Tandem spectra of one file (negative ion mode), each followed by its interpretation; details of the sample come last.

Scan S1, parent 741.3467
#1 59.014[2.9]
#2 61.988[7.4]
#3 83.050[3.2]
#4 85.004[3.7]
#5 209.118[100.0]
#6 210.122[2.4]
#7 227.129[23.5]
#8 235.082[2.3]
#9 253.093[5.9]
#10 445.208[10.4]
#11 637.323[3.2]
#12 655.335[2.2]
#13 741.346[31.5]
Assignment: No confident match or formula. CE 27.5.

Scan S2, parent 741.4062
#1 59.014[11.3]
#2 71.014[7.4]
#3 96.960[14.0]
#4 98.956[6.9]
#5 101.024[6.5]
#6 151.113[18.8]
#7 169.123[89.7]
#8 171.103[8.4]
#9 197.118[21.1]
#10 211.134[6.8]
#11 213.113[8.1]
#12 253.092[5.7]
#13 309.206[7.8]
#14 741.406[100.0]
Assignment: Ion C38H61O14-, likely [M-H]- of C38H62O14; structure open. Confidence 0.75. CE 27.5.
Fragment ions: 741.406 precursor | 253.092 C9H17O8- | 213.113 C11H17O4- | 211.134 C12H19O3- | 197.118 C11H17O3- | 171.103 C9H15O3- | 169.123 C10H17O2- | 151.113 C10H15O- | 101.024 C4H5O3- | 71.014 C3H3O2- | 59.014 C2H3O2-

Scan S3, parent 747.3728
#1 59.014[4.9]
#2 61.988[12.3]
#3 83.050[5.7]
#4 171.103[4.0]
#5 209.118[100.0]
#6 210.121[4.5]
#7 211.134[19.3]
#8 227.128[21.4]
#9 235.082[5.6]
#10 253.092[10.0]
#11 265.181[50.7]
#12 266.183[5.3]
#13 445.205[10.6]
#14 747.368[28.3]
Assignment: Fragments with one fitting formula: 83.050 C5H7O-. CE 27.5.

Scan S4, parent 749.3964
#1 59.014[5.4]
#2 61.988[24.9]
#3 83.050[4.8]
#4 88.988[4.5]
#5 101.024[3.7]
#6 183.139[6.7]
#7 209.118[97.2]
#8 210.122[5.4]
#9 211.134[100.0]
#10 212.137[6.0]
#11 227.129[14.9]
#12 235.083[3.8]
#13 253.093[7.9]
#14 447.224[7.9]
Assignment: Tentative composition C36H61O16-. Confidence 0.51. CE 27.5.
Fragment ions: 447.224 C21H35O10- | 253.093 C9H17O8- | 227.129 C12H19O4- | 211.134 C12H19O3- | 209.118 C12H17O3- | 183.139 C11H19O2- | 88.988 C2HO4- | 83.050 C5H7O- | 59.014 C2H3O2-

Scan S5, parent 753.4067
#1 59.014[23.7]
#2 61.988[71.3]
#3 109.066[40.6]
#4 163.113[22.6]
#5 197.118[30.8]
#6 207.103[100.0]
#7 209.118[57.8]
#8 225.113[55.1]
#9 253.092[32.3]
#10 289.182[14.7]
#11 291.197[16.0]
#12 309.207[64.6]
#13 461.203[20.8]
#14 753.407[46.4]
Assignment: Tentative composition C39H61O14-. Confidence 0.77. CE 27.5.
Fragment ions: 753.407 precursor | 461.203 C21H33O11- | 309.207 C18H29O4- | 291.197 C18H27O3- | 289.182 C18H25O3- | 253.092 C9H17O8- | 225.113 C12H17O4- | 209.118 C12H17O3- | 207.103 C12H15O3- | 197.118 C11H17O3- | 163.113 C11H15O- | 109.066 C7H9O- | 59.014 C2H3O2-

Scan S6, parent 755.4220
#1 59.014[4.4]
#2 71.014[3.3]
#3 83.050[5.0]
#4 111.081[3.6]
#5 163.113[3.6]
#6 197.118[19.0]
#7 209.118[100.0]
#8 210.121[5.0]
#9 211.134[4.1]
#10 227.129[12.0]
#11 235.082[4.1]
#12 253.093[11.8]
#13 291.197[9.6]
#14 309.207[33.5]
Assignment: Tentative formulas, best first: C39H63O14- 0.88. Under C39H63O14-: fragment formulas: 309.207 C18H29O4-, 291.197 C18H27O3-, 253.093 C9H17O8-, 235.082 C9H15O7-, 227.129 C12H19O4-, 211.134 C12H19O3-, 209.118 C12H17O3-, 197.118 C11H17O3-, 83.050 C5H7O-, 59.014 C2H3O2-. CE 27.5.

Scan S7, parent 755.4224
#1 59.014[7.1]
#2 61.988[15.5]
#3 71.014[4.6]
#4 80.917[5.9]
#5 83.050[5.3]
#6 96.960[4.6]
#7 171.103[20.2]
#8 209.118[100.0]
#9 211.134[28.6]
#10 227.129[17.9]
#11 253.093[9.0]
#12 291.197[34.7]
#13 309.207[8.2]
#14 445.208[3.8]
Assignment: Tentative formulas, best first: C39H63O14- 0.82. Under C39H63O14-: peaks explained: 309.207 C18H29O4-, 291.197 C18H27O3-, 253.093 C9H17O8-, 227.129 C12H19O4-, 211.134 C12H19O3-, 209.118 C12H17O3-, 171.103 C9H15O3-, 83.050 C5H7O-, 71.014 C3H3O2-, 59.014 C2H3O2-. CE 27.5.

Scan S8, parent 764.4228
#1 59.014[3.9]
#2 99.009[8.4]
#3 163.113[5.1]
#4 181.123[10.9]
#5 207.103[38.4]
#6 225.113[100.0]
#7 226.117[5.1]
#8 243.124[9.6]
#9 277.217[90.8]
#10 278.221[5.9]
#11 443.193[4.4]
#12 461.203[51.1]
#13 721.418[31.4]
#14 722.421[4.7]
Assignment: Losses from the precursor: HNCO to 721.418. Fragments with one fitting formula: 163.113 C11H15O-, 99.009 C4H3O3-. CE 27.5.

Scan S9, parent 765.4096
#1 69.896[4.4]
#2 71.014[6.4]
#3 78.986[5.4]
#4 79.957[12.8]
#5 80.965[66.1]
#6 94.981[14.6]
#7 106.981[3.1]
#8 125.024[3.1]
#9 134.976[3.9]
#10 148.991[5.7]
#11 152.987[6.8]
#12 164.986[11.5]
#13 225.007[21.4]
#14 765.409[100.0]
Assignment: Tentative composition C37H65O14S-. Confidence 0.50. CE 27.5.
Fragment ions: 765.409 precursor | 225.007 C6H9O7S- | 164.986 C4H5O5S- | 152.987 C3H5O5S- | 148.991 C4H5O4S- | 134.976 C3H3O4S- | 125.024 C6H5O3- | 106.981 C2H3O3S- | 94.981 CH3O3S- | 80.965 HO3S- | 78.986 CH3O2S- | 71.014 C3H3O2-

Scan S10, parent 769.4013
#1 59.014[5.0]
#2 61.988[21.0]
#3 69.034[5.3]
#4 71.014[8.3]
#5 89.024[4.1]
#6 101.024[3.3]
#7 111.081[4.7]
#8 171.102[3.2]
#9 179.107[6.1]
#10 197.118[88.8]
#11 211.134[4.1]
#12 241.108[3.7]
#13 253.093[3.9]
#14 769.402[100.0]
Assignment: Fragments with one fitting formula: 111.081 C7H11O-, 71.014 C3H3O2-, 69.034 C4H5O-, 59.014 C2H3O2-. CE 27.5.

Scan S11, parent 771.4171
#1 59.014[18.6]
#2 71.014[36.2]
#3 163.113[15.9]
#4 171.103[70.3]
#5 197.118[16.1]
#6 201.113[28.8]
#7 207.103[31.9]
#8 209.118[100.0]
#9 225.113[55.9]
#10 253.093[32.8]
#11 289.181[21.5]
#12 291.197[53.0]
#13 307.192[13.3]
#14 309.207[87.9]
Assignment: Tentative composition C39H63O15-. Confidence 0.59. CE 27.5.
Fragment ions: 309.207 C18H29O4- | 307.192 C18H27O4- | 291.197 C18H27O3- | 289.181 C18H25O3- | 253.093 C9H17O8- | 225.113 C12H17O4- | 209.118 C12H17O3- | 207.103 C12H15O3- | 201.113 C10H17O4- | 197.118 C11H17O3- | 171.103 C9H15O3- | 163.113 C11H15O- | 71.014 C3H3O2- | 59.014 C2H3O2-

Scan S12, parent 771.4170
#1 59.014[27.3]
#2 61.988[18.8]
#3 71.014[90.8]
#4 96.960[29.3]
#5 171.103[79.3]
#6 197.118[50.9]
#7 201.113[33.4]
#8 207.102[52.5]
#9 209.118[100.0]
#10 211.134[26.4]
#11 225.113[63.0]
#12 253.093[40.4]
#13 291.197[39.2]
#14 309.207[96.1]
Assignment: Tentative composition C39H63O15-. Confidence 0.59. CE 27.5.
Fragment ions: 309.207 C18H29O4- | 291.197 C18H27O3- | 253.093 C9H17O8- | 225.113 C12H17O4- | 211.134 C12H19O3- | 209.118 C12H17O3- | 207.102 C12H15O3- | 201.113 C10H17O4- | 197.118 C11H17O3- | 171.103 C9H15O3- | 71.014 C3H3O2- | 59.014 C2H3O2-

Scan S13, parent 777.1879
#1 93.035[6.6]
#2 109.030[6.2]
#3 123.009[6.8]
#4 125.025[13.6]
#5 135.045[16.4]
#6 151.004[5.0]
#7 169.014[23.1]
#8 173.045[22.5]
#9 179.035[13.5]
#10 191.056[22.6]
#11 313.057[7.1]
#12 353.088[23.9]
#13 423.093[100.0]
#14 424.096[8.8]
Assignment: Fragments with one fitting formula: 125.025 C6H5O3-, 109.030 C6H5O2-, 93.035 C6H5O-. CE 27.5.

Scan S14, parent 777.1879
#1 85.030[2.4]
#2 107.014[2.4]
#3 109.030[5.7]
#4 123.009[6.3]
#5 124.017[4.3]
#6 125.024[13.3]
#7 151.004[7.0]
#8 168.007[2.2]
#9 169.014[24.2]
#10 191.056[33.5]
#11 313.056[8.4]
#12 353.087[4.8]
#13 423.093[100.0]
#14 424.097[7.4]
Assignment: Fragments with one fitting formula: 125.024 C6H5O3-, 109.030 C6H5O2-. CE 27.5.

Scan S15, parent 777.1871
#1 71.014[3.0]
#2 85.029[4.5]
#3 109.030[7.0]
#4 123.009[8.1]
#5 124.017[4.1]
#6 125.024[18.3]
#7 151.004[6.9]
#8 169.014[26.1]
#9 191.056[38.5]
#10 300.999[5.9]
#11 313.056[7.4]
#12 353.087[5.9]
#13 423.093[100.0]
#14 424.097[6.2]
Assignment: Fragments with one fitting formula: 125.024 C6H5O3-, 109.030 C6H5O2-. CE 27.5.

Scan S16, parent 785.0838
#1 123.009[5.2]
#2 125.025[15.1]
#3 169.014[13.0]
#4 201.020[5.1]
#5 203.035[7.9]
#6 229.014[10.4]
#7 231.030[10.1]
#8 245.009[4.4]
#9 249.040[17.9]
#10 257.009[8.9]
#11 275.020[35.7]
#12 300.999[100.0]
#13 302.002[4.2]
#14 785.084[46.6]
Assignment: Ion C34H25O22-, likely [M-H]- of C34H26O22; structure open. Confidence 0.99. CE 27.5.
Chance of each structure for C34H26O22 [M-H]-: Tellimagrandin I, O=CC(OC(=O)c1cc(O)c(O)c(O)c1)C(OC(=O)c1cc(O)c(O)c(O)c1)C1OC(=O)c2cc(O)c(O)c(O)c2-c2c(cc(O)c(O)c2O)C(=O)OCC1O 0.09 | O=C(OCC1OC(OC(=O)c2cc(O)c(O)c(O)c2)C(O)C2OC(=O)c3cc(O)c(O)c(O)c3-c3c(cc(O)c(O)c3O)C(=O)OC12)c1cc(O)c(O)c(O)c1 0.06 | something else 0.85
Fragment ions: 785.084 precursor | 275.020 C13H7O7- | 249.040 C12H9O6- | 231.030 C12H7O5- | 203.035 C11H7O4- | 169.014 C7H5O5- | 125.025 C6H5O3-

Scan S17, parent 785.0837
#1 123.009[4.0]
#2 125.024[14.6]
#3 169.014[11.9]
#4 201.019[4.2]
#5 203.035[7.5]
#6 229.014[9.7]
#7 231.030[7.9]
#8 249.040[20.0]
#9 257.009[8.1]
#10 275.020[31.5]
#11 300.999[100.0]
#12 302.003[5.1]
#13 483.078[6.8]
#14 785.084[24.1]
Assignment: Ion C34H25O22-, likely [M-H]- of C34H26O22; structure open. Confidence 0.99. CE 27.5.
Chance of each structure for C34H26O22 [M-H]-: Tellimagrandin I, O=CC(OC(=O)c1cc(O)c(O)c(O)c1)C(OC(=O)c1cc(O)c(O)c(O)c1)C1OC(=O)c2cc(O)c(O)c(O)c2-c2c(cc(O)c(O)c2O)C(=O)OCC1O 0.09 | O=C(OCC1OC(OC(=O)c2cc(O)c(O)c(O)c2)C(O)C2OC(=O)c3cc(O)c(O)c(O)c3-c3c(cc(O)c(O)c3O)C(=O)OC12)c1cc(O)c(O)c(O)c1 0.06 | something else 0.85
Fragment ions: 785.084 precursor | 275.020 C13H7O7- | 249.040 C12H9O6- | 231.030 C12H7O5- | 203.035 C11H7O4- | 169.014 C7H5O5- | 125.024 C6H5O3-

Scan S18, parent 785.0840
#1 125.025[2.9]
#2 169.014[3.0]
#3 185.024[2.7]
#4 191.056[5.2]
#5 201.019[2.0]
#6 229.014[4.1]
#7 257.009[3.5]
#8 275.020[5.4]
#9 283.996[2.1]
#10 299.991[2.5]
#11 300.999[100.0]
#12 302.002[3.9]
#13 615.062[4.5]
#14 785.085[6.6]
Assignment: Ion C34H25O22-, likely [M-H]- of C34H26O22; structure open. Confidence 0.96. CE 27.5.
Chance of each structure for C34H26O22 [M-H]-: Tellimagrandin I, O=CC(OC(=O)c1cc(O)c(O)c(O)c1)C(OC(=O)c1cc(O)c(O)c(O)c1)C1OC(=O)c2cc(O)c(O)c(O)c2-c2c(cc(O)c(O)c2O)C(=O)OCC1O 0.09 | O=C(OCC1OC(OC(=O)c2cc(O)c(O)c(O)c2)C(O)C2OC(=O)c3cc(O)c(O)c(O)c3-c3c(cc(O)c(O)c3O)C(=O)OC12)c1cc(O)c(O)c(O)c1 0.06 | something else 0.85
Fragment ions: 785.085 precursor | 615.062 C27H19O17- (loss of C7H6O5) | 275.020 C13H7O7- | 191.056 C7H11O6-

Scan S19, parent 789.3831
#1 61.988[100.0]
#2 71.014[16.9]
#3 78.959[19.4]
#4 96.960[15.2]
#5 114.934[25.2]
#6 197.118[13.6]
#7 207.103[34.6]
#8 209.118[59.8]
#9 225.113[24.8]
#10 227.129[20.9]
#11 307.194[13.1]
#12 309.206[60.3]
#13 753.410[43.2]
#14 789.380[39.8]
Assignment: Fragments with one fitting formula: 71.014 C3H3O2-. CE 27.5.

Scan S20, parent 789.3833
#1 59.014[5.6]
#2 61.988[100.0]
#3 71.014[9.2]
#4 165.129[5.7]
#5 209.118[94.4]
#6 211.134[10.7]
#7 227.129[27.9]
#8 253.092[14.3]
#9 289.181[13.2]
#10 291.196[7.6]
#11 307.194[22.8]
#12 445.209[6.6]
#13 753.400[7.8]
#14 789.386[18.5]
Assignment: Fragments with one fitting formula: 71.014 C3H3O2-, 59.014 C2H3O2-. CE 27.5.

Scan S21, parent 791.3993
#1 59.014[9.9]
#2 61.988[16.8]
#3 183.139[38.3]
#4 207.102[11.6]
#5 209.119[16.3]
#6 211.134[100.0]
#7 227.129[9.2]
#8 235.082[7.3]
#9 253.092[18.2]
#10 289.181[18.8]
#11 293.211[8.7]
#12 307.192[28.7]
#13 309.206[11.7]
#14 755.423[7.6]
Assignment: Fragments with one fitting formula: 59.014 C2H3O2-. CE 27.5.

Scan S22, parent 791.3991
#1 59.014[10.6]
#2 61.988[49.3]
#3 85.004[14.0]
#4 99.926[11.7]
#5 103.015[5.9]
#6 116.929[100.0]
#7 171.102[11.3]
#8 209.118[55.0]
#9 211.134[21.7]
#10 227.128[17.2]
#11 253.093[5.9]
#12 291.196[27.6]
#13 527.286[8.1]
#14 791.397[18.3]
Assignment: Fragments with one fitting formula: 59.014 C2H3O2-. CE 27.5.

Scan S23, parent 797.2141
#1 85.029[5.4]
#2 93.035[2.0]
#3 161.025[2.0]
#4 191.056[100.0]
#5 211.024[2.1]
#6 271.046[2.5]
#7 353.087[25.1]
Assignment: Tentative composition C35H41O21-. Confidence 0.76. CE 27.5.
Fragment ions: 353.087 C16H17O9- | 191.056 C7H11O6- | 85.029 C4H5O2-

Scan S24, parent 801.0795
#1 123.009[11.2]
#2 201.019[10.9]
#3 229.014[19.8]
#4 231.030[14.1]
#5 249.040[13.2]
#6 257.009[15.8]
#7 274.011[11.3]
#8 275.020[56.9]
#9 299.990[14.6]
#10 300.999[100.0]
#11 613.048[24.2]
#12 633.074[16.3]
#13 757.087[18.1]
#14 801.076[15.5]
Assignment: Tentatively O=C(OC1OC2COC(=O)c3cc(Oc4c(C(=O)O)cc(O)c(O)c4O)c(O)c(O)c3-c3c(cc(O)c(O)c3O)C(=O)OC(C2O)C1O)c1cc(O)c(O)c(O)c1 or a related isomer (C34H26O23, [M-H]-). Confidence 0.52. CE 27.5.
Fragment ions: 801.076 precursor | 633.074 C27H21O18- (loss of C7H4O5) | 613.048 C27H17O17- (loss of C7H8O6) | 275.020 C13H7O7- | 249.040 C12H9O6- | 231.030 C12H7O5-

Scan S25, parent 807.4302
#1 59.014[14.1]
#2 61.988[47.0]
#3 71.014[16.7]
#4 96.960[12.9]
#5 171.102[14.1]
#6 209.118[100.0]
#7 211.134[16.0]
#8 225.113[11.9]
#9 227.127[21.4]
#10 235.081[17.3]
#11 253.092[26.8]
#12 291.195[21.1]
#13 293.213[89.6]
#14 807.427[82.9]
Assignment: Fragments with one fitting formula: 71.014 C3H3O2-, 59.014 C2H3O2-. CE 27.5.

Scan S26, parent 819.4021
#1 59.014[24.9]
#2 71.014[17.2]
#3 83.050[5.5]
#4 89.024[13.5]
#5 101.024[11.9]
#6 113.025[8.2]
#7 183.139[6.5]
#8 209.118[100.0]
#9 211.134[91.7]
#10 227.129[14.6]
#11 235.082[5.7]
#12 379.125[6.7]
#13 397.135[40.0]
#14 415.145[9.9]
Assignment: Fragments with one fitting formula: 113.025 C5H5O3-, 101.024 C4H5O3-, 89.024 C3H5O3-, 83.050 C5H7O-, 71.014 C3H3O2-, 59.014 C2H3O2-. CE 27.5.

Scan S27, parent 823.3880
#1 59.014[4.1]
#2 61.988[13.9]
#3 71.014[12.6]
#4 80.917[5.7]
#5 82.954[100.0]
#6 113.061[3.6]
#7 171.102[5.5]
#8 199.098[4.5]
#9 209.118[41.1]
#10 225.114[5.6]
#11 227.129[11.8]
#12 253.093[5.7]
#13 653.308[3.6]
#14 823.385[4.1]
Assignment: Fragments with one fitting formula: 171.102 C9H15O3-, 71.014 C3H3O2-. CE 27.5.

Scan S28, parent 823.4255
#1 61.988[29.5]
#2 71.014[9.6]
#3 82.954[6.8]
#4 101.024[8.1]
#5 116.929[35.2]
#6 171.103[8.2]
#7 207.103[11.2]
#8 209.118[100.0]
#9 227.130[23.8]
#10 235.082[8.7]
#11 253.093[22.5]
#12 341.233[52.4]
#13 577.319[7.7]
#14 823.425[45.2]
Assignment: Fragments with one fitting formula: 171.103 C9H15O3-, 101.024 C4H5O3-, 71.014 C3H3O2-. CE 27.5.

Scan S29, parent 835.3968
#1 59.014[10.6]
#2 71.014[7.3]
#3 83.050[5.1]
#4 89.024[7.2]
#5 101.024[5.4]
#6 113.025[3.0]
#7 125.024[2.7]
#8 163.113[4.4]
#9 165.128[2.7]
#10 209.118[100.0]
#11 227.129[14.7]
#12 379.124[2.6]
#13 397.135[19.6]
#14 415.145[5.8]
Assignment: Fragments with one fitting formula: 101.024 C4H5O3-, 89.024 C3H5O3-, 83.050 C5H7O-, 71.014 C3H3O2-, 59.014 C2H3O2-. CE 27.5.

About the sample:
Study organism: Bergenia purpurascens
MS platform: Q Exactive
Data set: Reference metabolome of Bergenia purpurascens, several tissues, redundant spectra removed
